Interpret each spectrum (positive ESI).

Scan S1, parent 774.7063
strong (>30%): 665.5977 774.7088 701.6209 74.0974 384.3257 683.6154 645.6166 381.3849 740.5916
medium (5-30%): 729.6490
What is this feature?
Mass differences fit C2H7N to 729.6490. Small ions: 74.0974 C4H12N+. Formula: undetermined. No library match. It comes off at 676 s.

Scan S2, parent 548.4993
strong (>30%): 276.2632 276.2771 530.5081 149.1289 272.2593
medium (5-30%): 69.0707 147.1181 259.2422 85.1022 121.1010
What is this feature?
Ion formula probably C35H66NO3+. A better scan would help confirm this. It comes off at 655 s.

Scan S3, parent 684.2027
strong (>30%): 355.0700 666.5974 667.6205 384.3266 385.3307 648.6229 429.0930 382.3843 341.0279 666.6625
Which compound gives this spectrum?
Formula: undetermined. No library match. It comes off at 641 s.

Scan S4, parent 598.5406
strong (>30%): 580.5280 [C36H70NO4+ loss of H2O] 562.5359
medium (5-30%): 598.5363 [precursor] 298.2781 563.5129 300.2865 149.1365 264.2783 262.2455 147.1218
Annotation?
C36H72NO5+; most likely C36H71NO5 as [M+H]+. No structure assigned. (p = 0.82). It comes off at 666 s.

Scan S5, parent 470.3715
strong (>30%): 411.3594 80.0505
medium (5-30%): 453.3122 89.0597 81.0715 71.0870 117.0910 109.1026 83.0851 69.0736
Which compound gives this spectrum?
Small ions: 109.1026 C8H13+, 89.0597 C4H9O2+, 83.0851 C6H11+, 80.0505 C5H6N+, 71.0870 C5H11+. Possible markers: 89.0597 (polyethylene glycol unit). Formula: undetermined. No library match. It comes off at 641 s.

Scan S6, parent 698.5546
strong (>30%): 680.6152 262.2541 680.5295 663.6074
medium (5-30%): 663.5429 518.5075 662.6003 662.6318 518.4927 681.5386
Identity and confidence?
Ion formula probably C40H76NO8+. It comes off at 641 s.

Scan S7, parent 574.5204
strong (>30%): 283.2646 [C18H35O2+] 538.4875 276.2691 [C19H34N+] 556.5120 [C37H66NO2+ loss of H2O] 539.5286
medium (5-30%): 340.2862 [C20H38NO3+] 269.2458 [C17H33O2+] 557.4920 [C37H65O3+ loss of NH3] 510.4869 [C32H64NO3+ loss of C5H4] 89.0585
What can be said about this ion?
Ion formula probably C37H68NO3+. (p = 0.84). It comes off at 674 s.

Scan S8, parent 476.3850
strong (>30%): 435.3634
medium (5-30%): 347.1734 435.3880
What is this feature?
Ranked ion formulas (unconfirmed): C33H50NO+ (78% of fragment height). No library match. It comes off at 648 s.

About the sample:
Instrument: TripleTOF 5600
Run type: pooled QC
Method: positive mode, TripleTOF 5600
Dataset: Nitrogen deposition soil samples
